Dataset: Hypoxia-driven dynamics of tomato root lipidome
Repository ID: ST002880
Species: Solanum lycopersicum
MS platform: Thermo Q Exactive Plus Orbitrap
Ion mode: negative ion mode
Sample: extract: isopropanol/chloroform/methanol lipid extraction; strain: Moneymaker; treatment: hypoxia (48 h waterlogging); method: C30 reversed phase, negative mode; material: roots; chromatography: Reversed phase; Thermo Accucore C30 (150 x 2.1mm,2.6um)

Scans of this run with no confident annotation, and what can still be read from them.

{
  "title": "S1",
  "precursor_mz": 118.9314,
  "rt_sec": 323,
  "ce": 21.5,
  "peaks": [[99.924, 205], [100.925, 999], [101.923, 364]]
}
Likely inorganic or metal-containing ion. The spectrum may be mixed.

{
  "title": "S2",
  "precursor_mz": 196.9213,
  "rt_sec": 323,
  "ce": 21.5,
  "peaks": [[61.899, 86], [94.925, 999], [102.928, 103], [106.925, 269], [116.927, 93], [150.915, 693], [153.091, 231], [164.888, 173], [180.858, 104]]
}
Likely inorganic or metal-containing ion.

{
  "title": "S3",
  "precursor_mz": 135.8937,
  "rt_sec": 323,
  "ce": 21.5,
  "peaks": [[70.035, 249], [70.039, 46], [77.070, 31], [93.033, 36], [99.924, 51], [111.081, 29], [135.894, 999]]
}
Likely inorganic or metal-containing ion. A better scan would help confirm this.
